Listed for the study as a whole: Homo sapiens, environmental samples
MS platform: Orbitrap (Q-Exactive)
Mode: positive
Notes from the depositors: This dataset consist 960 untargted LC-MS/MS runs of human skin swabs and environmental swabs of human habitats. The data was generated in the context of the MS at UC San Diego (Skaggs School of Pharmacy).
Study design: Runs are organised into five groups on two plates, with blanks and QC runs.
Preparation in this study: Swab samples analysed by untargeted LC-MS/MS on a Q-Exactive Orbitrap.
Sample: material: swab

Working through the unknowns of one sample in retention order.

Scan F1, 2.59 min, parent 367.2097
367.2098, 100% (C18H32NaO6+ precursor); 349.2054, 8%; 99.0444, 8% (C5H7O2+); 141.0676, 8%; 109.0650, 6% (C7H9O+); 95.0496, 5% (C6H7O+); 123.0820, 5%; 351.2199, 5%; 309.1726, 5%; 149.0962, 4% (C10H13O+)
165.0908, 4% (C10H13O2+); 107.0858, 4% (C8H11+); 125.0962, 4%; 135.0822, 4%; 85.0653, 3% (C5H9O+); 93.0713, 3%; 139.0755, 3% (C8H11O2+); 111.0820, 3%; 183.1017, 3% (C10H15O3+); 95.0871, 3%
127.0754, 3% (C7H11O2+); 83.0498, 3% (C5H7O+); 119.0857, 3% (C9H11+); 137.0961, 3% (C9H13O+); 133.1030, 3%; 137.0596, 3% (C8H9O2+); 153.0910, 3% (C9H13O2+); 331.1913, 3%
ID: Tentative composition C18H32NaO6+. (p = 0.77)

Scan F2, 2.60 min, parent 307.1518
307.1513, 100% (C15H24NaO5+ precursor); 181.0494, 26% (C9H9O4+); 99.0444, 22% (C5H7O2+); 249.1097, 22% (C12H18NaO4+); 109.0650, 15% (C7H9O+); 127.0390, 13% (C6H7O3+); 123.0805, 12%; 85.0289, 11% (C4H5O2+); 95.0496, 10% (C6H7O+); 103.0393, 10% (C4H7O3+)
125.0961, 9%; 107.0857, 9% (C8H11+); 163.1116, 8% (C11H15O+); 133.1011, 8% (C10H13+); 135.0803, 8%; 149.0961, 8% (C10H13O+); 291.1629, 8%; 97.0652, 8% (C6H9O+); 289.1466, 7%; 95.0859, 7% (C7H11+)
81.0704, 7% (C6H9+); 291.2000, 7%; 127.0770, 7%; 165.0910, 7% (C10H13O2+); 151.0757, 6% (C9H11O2+); 109.0286, 6% (C6H5O2+); 93.0704, 6% (C7H9+); 109.1014, 6% (C8H13+)
ID: C15H24NaO5+; most likely C15H24O5 as [M+Na]+. No structure assigned. (p = 0.81)

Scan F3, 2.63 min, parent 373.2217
135.1168, 100% (C10H15+); 109.1014, 71% (C8H13+); 193.1587, 70% (C13H21O+); 175.1481, 54% (C13H19+); 211.1692, 49% (C13H23O2+); 119.0857, 39% (C9H11+); 133.1012, 24% (C10H13+); 95.0859, 17% (C7H11+); 137.0960, 16% (C9H13O+); 194.1620, 13%
136.1201, 13%; 121.1013, 12%; 107.0858, 11% (C8H11+); 151.1481, 10% (C11H19+); 176.1512, 10%; 123.0805, 9%; 212.1725, 9%; 110.1047, 8%; 149.1324, 8% (C11H17+); 134.1045, 7%
148.0602, 6%; 85.0289, 6% (C4H5O2+); 81.0704, 6% (C6H9+); 227.1273, 6% (C12H19O4+); 130.0500, 6%; 137.0596, 5% (C8H9O2+); 109.0651, 5% (C7H9O+); 102.0553, 5%
ID: C19H33O7+; most likely C19H32O7 as [M+H]+. No structure assigned. Class: Fatty Acyls. (p = 0.98).
Chance of each structure for C19H32O7 [M+H]+: CC1=CC(=O)CC(C)(C)C1CCC(C)OC1OC(CO)C(O)C(O)C1O (12%); other (88%)

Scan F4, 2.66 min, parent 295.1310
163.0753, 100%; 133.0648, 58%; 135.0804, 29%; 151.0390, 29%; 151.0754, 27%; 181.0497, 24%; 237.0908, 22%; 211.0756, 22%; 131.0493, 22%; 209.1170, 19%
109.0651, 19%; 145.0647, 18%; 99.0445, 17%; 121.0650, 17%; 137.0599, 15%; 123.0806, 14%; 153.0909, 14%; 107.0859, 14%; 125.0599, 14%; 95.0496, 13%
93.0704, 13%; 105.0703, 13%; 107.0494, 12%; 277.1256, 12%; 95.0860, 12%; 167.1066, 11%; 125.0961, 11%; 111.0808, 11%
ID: Fragments with one fitting formula: 125.0599 C7H9O2+, 121.0650 C8H9O+, 111.0808 C7H11O+, 109.0651 C7H9O+, 107.0859 C8H11+, 107.0494 C7H7O+, 105.0703 C8H9+, 99.0445 C5H7O2+, 95.0860 C7H11+, 95.0496 C6H7O+, 93.0704 C7H9+. Tentative formulas, best first: C12H24O6P+ 0.28. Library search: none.

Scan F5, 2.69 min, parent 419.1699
330.1094, 100% (C18H18O6+•); 315.0859, 64% (C17H15O6+); 167.0702, 52% (C9H11O3+); 331.1131, 28%; 205.0858, 28% (C12H13O3+); 217.0857, 27% (C13H13O3+); 173.0596, 21% (C11H9O2+); 316.0894, 15%; 383.1484, 15% (C22H23O6+); 247.0963, 13% (C14H15O4+)
351.1221, 10% (C21H19O5+); 343.1172, 9% (C19H19O6+); 107.0494, 9% (C7H7O+); 159.0803, 7% (C11H11O+); 145.0647, 7% (C10H9O+); 269.0804, 7% (C16H13O4+); 187.0753, 6% (C12H11O2+); 168.0736, 6%; 291.1009, 6% (C19H15O3+); 323.1268, 6%
190.0623, 5%; 206.0892, 5%; 369.1319, 5%; 352.1277, 5%; 218.0893, 5%; 263.1065, 5%; 401.1586, 4% (C22H25O7+); 384.1514, 4%
ID: Likely syringaresinol, COc1cc(C2OCC3C(c4cc(OC)c(O)c(OC)c4)OCC23)cc(OC)c1O or a close isomer (C22H26O8, [M+H]+). (p = 0.80).
Chance of each structure for C22H26O8 [M+H]+: syringaresinol, COc1cc(C2OCC3C(c4cc(OC)c(O)c(OC)c4)OCC23)cc(OC)c1O (44%); other (56%)

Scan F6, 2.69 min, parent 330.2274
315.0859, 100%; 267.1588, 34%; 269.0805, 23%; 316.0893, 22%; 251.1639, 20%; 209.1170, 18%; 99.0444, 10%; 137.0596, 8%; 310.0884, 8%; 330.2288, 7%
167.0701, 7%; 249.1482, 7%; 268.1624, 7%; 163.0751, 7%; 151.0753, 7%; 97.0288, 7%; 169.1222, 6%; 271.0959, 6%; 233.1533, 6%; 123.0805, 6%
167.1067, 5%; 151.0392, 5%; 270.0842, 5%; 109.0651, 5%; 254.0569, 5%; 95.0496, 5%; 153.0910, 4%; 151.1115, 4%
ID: Tentative composition C17H32NO5+. This scan alone may not settle the call. Some main peaks are unassigned, so the spectrum may be mixed.

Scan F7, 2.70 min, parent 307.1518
307.1513, 100% (C15H24NaO5+ precursor); 99.0445, 7% (C5H7O2+); 109.0651, 7% (C7H9O+); 123.0806, 5%; 149.0961, 4% (C10H13O+); 125.0962, 4%; 107.0858, 4% (C8H11+); 95.0496, 3% (C6H7O+); 135.0805, 3%; 163.1117, 3% (C11H15O+)
205.1223, 3% (C13H17O2+); 289.1462, 3%; 291.1622, 3%; 95.0860, 3% (C7H11+); 127.0755, 3% (C7H11O2+); 119.0857, 3% (C9H11+); 121.1014, 3%; 93.0703, 3% (C7H9+); 111.0807, 3% (C7H11O+); 145.1012, 3% (C11H13+)
291.1999, 3%; 81.0704, 3% (C6H9+); 165.0910, 2% (C10H13O2+); 97.0651, 2% (C6H9O+); 133.1012, 2% (C10H13+); 85.0653, 2% (C5H9O+); 153.0910, 2% (C9H13O2+); 161.0960, 2% (C11H13O+)
ID: C15H24NaO5+; most likely C15H24O5 as [M+Na]+. No structure assigned. (p = 0.88)

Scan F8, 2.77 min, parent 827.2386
503.1331, 100% (C28H23O9+); 445.0913, 78% (C25H17O8+); 665.1856, 52% (C34H33O14+); 504.1364, 32%; 419.1120, 31% (C24H19O7+); 403.0803, 28% (C23H15O7+); 404.0872, 25%; 666.1888, 25%; 446.0948, 23%; 401.1017, 18% (C24H17O6+)
427.0805, 17% (C25H15O7+); 461.1221, 11% (C26H21O8+); 443.1145, 11% (C26H19O7+); 85.0289, 9% (C4H5O2+); 420.1153, 7%; 485.1229, 7% (C28H21O8+); 428.0842, 6%; 377.1015, 6% (C22H17O6+); 405.0912, 5%; 402.1078, 5%
505.1391, 4%; 463.0969, 4%; 667.1859, 4%; 418.1032, 4%; 444.1189, 3%; 375.0850, 3%; 462.1260, 3%; 447.0995, 3%
ID: C40H43O19+; most likely C40H42O19 as [M+H]+. No structure assigned. (p = 0.87)

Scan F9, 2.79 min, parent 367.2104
367.2092, 100% (C18H32NaO6+ precursor); 349.1987, 10% (C18H30NaO5+); 99.0444, 7% (C5H7O2+); 109.0650, 4% (C7H9O+); 223.1314, 4% (C11H20NaO3+); 123.0805, 4%; 309.1660, 4%; 107.0858, 3% (C8H11+); 95.0496, 3% (C6H7O+); 165.0908, 3% (C10H13O2+)
95.0859, 3% (C7H11+); 125.0962, 3%; 149.0959, 3% (C10H13O+); 153.0908, 3% (C9H13O2+); 350.2012, 3%; 93.0703, 3% (C7H9+); 167.1066, 3% (C10H15O2+); 251.1250, 2% (C12H20NaO4+); 111.0807, 2% (C7H11O+); 135.0803, 2%
137.0960, 2% (C9H13O+); 119.0856, 2% (C9H11+); 133.1009, 2% (C10H13+); 125.0599, 2% (C7H9O2+); 127.0753, 2% (C7H11O2+); 139.0753, 2% (C8H11O2+); 333.2110, 2%; 97.0653, 2% (C6H9O+)
ID: Tentative composition C18H32NaO6+. (p = 0.77)

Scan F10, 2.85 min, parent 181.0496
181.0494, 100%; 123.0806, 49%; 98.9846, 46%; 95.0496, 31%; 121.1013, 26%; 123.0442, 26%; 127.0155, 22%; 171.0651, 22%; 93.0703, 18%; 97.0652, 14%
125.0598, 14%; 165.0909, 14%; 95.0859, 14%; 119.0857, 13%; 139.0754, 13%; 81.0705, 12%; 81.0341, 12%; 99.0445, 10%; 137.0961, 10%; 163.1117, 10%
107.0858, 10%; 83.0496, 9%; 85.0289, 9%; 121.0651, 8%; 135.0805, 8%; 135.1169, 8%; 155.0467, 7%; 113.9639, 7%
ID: Ion formula C9H9O4+; adduct and structure open.

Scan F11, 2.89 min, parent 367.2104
367.2091, 100% (C18H32NaO6+ precursor); 349.1985, 13% (C18H30NaO5+); 99.0444, 5% (C5H7O2+); 350.2021, 4%; 109.0651, 3% (C7H9O+); 123.0805, 3%; 95.0506, 3%; 125.0977, 2%; 107.0858, 2% (C8H11+); 93.0703, 2% (C7H9+)
165.0909, 2% (C10H13O2+); 135.0821, 2%; 331.1894, 2%; 111.0819, 2%; 309.1665, 2% (C15H26NaO5+); 183.1017, 2% (C10H15O3+); 153.0930, 2%; 95.0859, 2% (C7H11+); 251.1255, 2% (C12H20NaO4+); 149.0961, 2% (C10H13O+)
167.1067, 2% (C10H15O2+); 127.0755, 2% (C7H11O2+); 101.0601, 2% (C5H9O2+); 223.1358, 2%; 189.1275, 2% (C13H17O+); 163.1117, 2% (C11H15O+); 97.0652, 2% (C6H9O+); 139.0752, 2% (C8H11O2+)
ID: Tentative composition C18H32NaO6+. (p = 0.77)

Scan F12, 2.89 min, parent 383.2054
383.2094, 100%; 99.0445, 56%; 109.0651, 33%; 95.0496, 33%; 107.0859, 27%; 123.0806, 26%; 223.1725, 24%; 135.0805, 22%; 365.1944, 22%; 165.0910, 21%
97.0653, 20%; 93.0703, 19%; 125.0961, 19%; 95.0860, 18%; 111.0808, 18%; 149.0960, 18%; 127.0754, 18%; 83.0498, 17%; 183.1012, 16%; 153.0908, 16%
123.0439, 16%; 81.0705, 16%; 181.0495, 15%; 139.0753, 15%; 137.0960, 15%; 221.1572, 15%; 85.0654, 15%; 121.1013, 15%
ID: Tentative formulas, best first: C20H31O7+ 0.86. If C20H31O7+: peaks explained: 183.1012 C10H15O3+, 181.0495 C9H9O4+, 165.0910 C10H13O2+, 153.0908 C9H13O2+, 149.0960 C10H13O+, 139.0753 C8H11O2+, 137.0960 C9H13O+, 127.0754 C7H11O2+, 123.0439 C7H7O2+, 111.0808 C7H11O+, 109.0651 C7H9O+, 107.0859 C8H11+, 99.0445 C5H7O2+, 97.0653 C6H9O+, 95.0860 C7H11+, 95.0496 C6H7O+, 93.0703 C7H9+, 85.0654 C5H9O+, 83.0498 C5H7O+, 81.0705 C6H9+. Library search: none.

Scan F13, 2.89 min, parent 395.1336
233.0806, 100% (C13H13O4+); 215.0701, 49% (C13H11O3+); 234.0840, 17%; 85.0289, 16% (C4H5O2+); 216.0735, 9%; 257.0804, 8% (C15H13O4+); 191.0701, 6% (C11H11O3+); 299.0910, 6% (C17H15O5+); 245.0806, 6% (C14H13O4+); 97.0288, 6% (C5H5O2+)
275.0908, 5% (C15H15O5+); 187.0752, 5% (C12H11O2+); 145.0494, 4% (C6H9O4+); 127.0390, 4% (C6H7O3+); 239.0699, 3%; 311.0910, 2%; 258.0838, 2%; 341.1016, 2%; 99.0444, 2%; 227.0698, 2%
235.0859, 2%; 81.0340, 2%; 300.0944, 2%; 109.0286, 1%; 323.0913, 1%; 281.0807, 1%; 271.0962, 1%; 91.0395, 1%
ID: Tentatively CC(=O)c1c(C)cc2cc(O)cc(OC3OC(CO)C(O)C(O)C3O)c2c1O or a related isomer (C19H22O9, [M+H]+). Class: Organooxygen compounds. (p = 0.51)

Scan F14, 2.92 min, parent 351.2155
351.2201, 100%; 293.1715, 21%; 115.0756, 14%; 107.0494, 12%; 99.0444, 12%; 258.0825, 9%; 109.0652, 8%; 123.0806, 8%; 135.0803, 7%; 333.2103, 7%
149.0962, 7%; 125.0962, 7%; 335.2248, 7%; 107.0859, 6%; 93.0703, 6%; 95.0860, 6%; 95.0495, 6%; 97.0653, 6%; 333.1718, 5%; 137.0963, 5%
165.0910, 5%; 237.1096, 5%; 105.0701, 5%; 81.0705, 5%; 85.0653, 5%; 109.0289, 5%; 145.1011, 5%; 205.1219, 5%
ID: Fragments with one fitting formula: 149.0962 C10H13O+, 145.1011 C11H13+, 137.0963 C9H13O+, 115.0756 C6H11O2+, 109.0652 C7H9O+, 109.0289 C6H5O2+, 107.0859 C8H11+, 107.0494 C7H7O+, 105.0701 C8H9+, 99.0444 C5H7O2+, 97.0653 C6H9O+, 95.0860 C7H11+, 95.0495 C6H7O+, 93.0703 C7H9+, 85.0653 C5H9O+, 81.0705 C6H9+. Formula: undetermined. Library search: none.

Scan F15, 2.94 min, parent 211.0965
149.0595, 100% (C9H9O2+); 105.0337, 63% (C7H5O+ benzoyl); 150.0628, 13%; 106.0370, 6%; 95.0495, 3%; 99.0444, 2%
ID: Likely 2-(2-Hydroxyethoxy)ethyl benzoate, O=C(OCCOCCO)c1ccccc1 (C11H14O4, [M+H]+). Class: Benzene and substituted derivatives. (p = 0.76).
Chance of each structure for C11H14O4 [M+H]+: 2-(2-Hydroxyethoxy)ethyl benzoate, O=C(OCCOCCO)c1ccccc1 (76%); other (24%)

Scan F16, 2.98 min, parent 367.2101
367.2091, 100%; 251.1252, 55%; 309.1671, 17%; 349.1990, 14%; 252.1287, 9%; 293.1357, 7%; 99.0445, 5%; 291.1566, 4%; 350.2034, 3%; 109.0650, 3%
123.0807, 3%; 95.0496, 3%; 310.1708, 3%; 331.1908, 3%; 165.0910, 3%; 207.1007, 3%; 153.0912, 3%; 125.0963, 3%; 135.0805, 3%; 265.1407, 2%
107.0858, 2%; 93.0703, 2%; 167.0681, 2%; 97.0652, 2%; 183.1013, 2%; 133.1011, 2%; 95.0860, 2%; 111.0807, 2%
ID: Likely magnesium adduct ion: MgC16H36O5Cl+. (p = 0.67)

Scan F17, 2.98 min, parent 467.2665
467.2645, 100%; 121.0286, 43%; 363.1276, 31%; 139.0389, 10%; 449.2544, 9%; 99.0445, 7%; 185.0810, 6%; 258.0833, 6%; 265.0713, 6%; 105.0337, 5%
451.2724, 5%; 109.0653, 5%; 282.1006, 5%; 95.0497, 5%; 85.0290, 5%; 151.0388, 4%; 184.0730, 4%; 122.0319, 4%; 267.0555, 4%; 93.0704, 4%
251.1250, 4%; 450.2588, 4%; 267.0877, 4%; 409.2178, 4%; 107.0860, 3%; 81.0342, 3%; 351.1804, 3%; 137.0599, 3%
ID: Fragments with one fitting formula: 139.0389 C7H7O3+, 109.0653 C7H9O+, 107.0860 C8H11+, 99.0445 C5H7O2+, 95.0497 C6H7O+, 93.0704 C7H9+, 85.0290 C4H5O2+, 81.0342 C5H5O+. Formula: undetermined. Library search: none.

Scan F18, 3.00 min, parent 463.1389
463.1383, 100% (C26H23O8+ precursor); 445.1277, 34% (C26H21O7+); 403.1170, 28% (C24H19O6+); 421.1281, 21% (C24H21O7+); 379.1170, 14% (C22H19O6+); 427.1170, 14% (C26H19O6+); 361.1065, 12% (C22H17O5+); 446.1310, 12%; 404.1214, 9%; 422.1311, 7%
337.1066, 6% (C20H17O5+); 405.0935, 6%; 385.1064, 5% (C24H17O5+); 428.1204, 5%; 388.0925, 5%; 380.1204, 4%; 387.0845, 4%; 363.0842, 3%; 370.0827, 3%; 362.1115, 3%
412.0933, 3%; 367.0963, 3% (C24H15O4+); 402.1096, 3%; 394.0827, 3%; 343.0959, 2% (C22H15O4+); 406.0998, 2%; 378.1082, 2%; 384.0989, 2%
ID: Tentatively CC(=O)c1c(C)c(-c2c(C)c(C(C)=O)c(O)c3c(O)cc(O)cc23)c2cc(O)cc(O)c2c1O or a related isomer (C26H22O8, [M+H]+). (p = 0.50).
Chance of each structure for C26H22O8 [M+H]+: CC(=O)c1c(C)c(-c2c(C)c(C(C)=O)c(O)c3c(O)cc(O)cc23)c2cc(O)cc(O)c2c1O (35%); other (65%)

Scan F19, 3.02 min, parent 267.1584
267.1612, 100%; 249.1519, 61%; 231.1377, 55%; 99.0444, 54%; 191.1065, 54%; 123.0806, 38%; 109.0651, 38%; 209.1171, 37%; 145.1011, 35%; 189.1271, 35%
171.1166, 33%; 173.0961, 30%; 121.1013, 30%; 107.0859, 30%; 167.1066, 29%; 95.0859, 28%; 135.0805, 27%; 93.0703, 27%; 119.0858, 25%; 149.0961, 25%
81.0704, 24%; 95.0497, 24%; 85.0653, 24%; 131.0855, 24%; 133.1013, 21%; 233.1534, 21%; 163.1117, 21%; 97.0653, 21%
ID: Mass differences fit 2 H2O to 231.1377. Fragments with one fitting formula: 163.1117 C11H15O+, 149.0961 C10H13O+, 145.1011 C11H13+, 133.1013 C10H13+, 131.0855 C10H11+, 119.0858 C9H11+, 109.0651 C7H9O+, 107.0859 C8H11+, 99.0444 C5H7O2+, 97.0653 C6H9O+, 95.0859 C7H11+, 95.0497 C6H7O+, 93.0703 C7H9+, 85.0653 C5H9O+, 81.0704 C6H9+. Formula: undetermined. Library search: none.
